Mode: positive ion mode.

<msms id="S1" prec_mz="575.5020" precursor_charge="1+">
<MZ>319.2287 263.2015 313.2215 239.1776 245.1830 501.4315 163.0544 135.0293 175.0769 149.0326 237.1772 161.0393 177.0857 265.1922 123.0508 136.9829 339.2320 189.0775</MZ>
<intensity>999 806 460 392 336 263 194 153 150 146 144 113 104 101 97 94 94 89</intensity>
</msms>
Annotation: Best ion formula, uncertain: C37H67O4+. Observed at 27.2 min.

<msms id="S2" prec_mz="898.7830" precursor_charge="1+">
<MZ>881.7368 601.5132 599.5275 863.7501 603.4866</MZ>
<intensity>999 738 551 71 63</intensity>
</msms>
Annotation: The ion is C57H104NO6+. A better scan would help confirm this. Observed at 27.3 min.

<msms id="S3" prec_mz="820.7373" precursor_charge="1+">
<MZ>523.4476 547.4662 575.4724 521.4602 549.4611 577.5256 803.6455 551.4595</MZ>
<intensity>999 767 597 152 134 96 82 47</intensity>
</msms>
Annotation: The ion is C51H98NO6+. A better scan would help confirm this. Some main peaks are unassigned, so the spectrum may be mixed. Observed at 27.3 min.

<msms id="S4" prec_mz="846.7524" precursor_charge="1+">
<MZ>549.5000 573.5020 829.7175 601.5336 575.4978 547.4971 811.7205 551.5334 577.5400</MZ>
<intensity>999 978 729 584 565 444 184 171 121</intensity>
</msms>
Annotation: Best ion formula, uncertain: C53H100NO6+. Observed at 27.3 min.

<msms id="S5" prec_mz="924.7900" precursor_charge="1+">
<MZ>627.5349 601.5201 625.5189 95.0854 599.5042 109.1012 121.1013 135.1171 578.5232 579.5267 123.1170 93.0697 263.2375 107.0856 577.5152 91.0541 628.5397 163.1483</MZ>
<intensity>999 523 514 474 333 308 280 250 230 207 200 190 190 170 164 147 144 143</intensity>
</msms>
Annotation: Best ion formula, uncertain: C59H104NO6+. Observed at 27.3 min.

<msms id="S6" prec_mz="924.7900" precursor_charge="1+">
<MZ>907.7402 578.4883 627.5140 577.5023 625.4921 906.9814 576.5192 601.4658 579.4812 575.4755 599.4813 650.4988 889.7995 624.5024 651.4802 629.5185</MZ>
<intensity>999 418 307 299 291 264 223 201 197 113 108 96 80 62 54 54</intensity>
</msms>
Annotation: The ion is C59H104NO6+. The selected precursor is its M+2 isotope peak. Observed at 27.3 min.

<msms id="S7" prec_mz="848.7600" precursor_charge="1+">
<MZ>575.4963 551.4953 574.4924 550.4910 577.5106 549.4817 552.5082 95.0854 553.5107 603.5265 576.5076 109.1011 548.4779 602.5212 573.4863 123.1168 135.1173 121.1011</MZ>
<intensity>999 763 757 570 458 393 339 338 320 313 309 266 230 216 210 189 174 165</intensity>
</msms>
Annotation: The ion is C53H100NO6+. The selected precursor is its M+2 isotope peak. Observed at 27.3 min.

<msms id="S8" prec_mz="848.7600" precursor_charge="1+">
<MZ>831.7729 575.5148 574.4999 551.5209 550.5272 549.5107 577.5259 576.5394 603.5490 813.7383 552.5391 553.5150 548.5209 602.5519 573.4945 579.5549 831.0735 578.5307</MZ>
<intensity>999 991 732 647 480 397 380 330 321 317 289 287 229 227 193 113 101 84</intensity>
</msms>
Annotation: The ion is C53H100NO6+. The selected precursor is its M+2 isotope peak. Observed at 27.3 min.

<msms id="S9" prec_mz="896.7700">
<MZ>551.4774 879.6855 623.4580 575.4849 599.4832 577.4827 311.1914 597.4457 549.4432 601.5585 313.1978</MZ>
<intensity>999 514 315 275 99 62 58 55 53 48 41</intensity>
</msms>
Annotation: Best ion formula, uncertain: C57H102NO6+. Some main peaks are unassigned, so the spectrum may be mixed. Observed at 27.4 min.

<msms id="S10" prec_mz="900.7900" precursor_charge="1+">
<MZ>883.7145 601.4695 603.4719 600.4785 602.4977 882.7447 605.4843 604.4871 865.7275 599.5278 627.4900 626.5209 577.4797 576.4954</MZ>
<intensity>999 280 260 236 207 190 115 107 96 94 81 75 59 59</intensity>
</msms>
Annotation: Best ion formula, uncertain: C57H104NO6+. The selected precursor is its M+2 isotope peak. Observed at 27.4 min.

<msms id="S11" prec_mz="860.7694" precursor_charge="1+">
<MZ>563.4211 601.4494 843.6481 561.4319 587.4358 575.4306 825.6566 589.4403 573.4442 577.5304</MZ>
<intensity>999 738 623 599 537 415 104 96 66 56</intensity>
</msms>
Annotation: The ion is C54H102NO6+. A better scan would help confirm this. Some main peaks are unassigned, so the spectrum may be mixed. Observed at 27.4 min.

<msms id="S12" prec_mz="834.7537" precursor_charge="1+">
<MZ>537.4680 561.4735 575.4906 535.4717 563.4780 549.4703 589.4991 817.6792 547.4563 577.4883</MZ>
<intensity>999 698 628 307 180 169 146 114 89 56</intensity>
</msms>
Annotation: The ion is C52H100NO6+. Observed at 27.5 min.
Assigned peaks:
  m/z 535.4717 C34H63O4+
  m/z 561.4735 C35H63NO4+•
  m/z 575.4906 C36H65NO4+•

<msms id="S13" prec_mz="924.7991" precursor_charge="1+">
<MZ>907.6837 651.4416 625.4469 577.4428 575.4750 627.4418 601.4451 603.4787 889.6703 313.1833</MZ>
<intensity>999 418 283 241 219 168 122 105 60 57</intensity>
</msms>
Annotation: Best ion formula, uncertain: C59H106NO6+. Some main peaks are unassigned, so the spectrum may be mixed. Observed at 27.5 min.

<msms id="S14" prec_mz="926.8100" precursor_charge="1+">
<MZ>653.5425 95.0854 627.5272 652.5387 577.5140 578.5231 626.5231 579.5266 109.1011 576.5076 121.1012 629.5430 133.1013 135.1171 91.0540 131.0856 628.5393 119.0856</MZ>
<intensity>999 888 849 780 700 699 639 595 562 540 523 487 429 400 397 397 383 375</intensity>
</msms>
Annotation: The ion is C59H106NO6+. The selected precursor is its M+2 isotope peak. Observed at 27.5 min.

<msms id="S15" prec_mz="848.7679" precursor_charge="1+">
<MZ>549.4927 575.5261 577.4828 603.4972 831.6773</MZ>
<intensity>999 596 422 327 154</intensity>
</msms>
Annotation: Best ion formula, uncertain: C53H102NO6+. Observed at 27.6 min.

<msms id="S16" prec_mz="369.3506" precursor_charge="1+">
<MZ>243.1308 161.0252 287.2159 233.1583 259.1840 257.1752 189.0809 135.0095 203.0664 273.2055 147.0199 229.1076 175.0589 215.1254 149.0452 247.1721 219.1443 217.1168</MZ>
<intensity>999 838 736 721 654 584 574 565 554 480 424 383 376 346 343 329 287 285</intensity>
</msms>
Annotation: The ion is C27H45+. A better scan would help confirm this. Some main peaks are unassigned, so the spectrum may be mixed. Observed at 27.6 min.

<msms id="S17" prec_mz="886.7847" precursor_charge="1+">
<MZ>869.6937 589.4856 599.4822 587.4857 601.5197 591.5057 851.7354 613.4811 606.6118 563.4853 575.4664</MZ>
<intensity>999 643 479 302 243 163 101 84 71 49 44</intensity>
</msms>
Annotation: The ion is C56H104NO6+. Some main peaks are unassigned, so the spectrum may be mixed. Observed at 27.6 min.

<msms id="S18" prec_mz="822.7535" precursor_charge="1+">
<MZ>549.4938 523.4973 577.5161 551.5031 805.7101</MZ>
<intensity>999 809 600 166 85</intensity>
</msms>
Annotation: The ion is C51H100NO6+. Observed at 27.6 min.

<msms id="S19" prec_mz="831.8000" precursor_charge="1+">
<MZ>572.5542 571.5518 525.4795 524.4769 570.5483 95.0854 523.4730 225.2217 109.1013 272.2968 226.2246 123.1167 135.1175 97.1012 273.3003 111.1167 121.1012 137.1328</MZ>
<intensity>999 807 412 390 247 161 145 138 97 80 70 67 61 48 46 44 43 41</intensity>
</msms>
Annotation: By mass alone: 135.1175 C10H15+, 123.1167 C9H15+, 109.1013 C8H13+, 95.0854 C7H11+. Observed at 27.6 min.

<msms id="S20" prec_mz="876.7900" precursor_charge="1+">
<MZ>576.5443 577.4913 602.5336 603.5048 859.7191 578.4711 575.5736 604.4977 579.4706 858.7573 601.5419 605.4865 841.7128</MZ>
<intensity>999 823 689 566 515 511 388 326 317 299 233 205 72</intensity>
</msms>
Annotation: Best ion formula, uncertain: C55H104NO6+. The selected precursor is its M+2 isotope peak. Observed at 27.6 min.

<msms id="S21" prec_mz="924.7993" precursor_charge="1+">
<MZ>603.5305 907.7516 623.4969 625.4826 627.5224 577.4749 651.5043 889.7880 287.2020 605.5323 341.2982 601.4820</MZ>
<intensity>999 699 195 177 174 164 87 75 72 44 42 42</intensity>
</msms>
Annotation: The ion is C59H106NO6+. A better scan would help confirm this. Observed at 27.6 min.

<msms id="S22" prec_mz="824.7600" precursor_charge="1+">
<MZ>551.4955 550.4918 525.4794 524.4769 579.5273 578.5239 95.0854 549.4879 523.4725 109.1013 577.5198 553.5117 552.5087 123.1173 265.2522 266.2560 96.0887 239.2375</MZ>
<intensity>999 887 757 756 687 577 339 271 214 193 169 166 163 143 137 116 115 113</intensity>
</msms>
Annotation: Best ion formula, uncertain: C51H100NO6+. The selected precursor is its M+2 isotope peak. Observed at 27.6 min.

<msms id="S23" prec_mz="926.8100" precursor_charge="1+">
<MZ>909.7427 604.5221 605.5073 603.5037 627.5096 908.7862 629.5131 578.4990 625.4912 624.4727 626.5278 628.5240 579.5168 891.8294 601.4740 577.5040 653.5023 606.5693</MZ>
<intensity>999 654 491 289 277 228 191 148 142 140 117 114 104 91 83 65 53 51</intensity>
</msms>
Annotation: Best ion formula, uncertain: C59H106NO6+. The selected precursor is its M+2 isotope peak. Observed at 27.7 min.

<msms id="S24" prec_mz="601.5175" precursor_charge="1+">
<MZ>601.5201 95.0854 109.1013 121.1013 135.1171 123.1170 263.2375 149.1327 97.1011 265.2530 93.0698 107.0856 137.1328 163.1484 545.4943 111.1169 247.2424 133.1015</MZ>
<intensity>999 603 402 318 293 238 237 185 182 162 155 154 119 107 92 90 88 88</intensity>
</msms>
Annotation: Best ion formula, uncertain: C39H69O4+. Observed at 27.7 min.
Assigned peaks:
  m/z 93.0698 C7H9+
  m/z 95.0854 C7H11+
  m/z 97.1011 C7H13+
  m/z 107.0856 C8H11+
  m/z 109.1013 C8H13+
  m/z 111.1169 C8H15+
  m/z 121.1013 C9H13+
  m/z 123.1170 C9H15+
  m/z 133.1015 C10H13+
  m/z 135.1171 C10H15+
  m/z 137.1328 C10H17+
  m/z 149.1327 C11H17+
  m/z 163.1484 C12H19+
  m/z 247.2424 C18H31+
  m/z 263.2375 C18H31O+
  m/z 265.2530 C18H33O+
  m/z 545.4943 C36H65O3+ (C3H4O lost)
  m/z 601.5201 precursor

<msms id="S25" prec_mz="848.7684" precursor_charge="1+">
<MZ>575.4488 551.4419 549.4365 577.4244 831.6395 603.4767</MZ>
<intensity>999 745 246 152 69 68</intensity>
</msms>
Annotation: The ion is C53H102NO6+. A better scan would help confirm this. Some main peaks are unassigned, so the spectrum may be mixed. Observed at 27.7 min.

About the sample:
Organism: Homo sapiens
Acquired on: LTQ Velos ETD
Run details: material: blood plasma; clinical group: undiagnosed disease network participant (proband or relative); method: LC-MS/MS lipidomics, positive mode
Project: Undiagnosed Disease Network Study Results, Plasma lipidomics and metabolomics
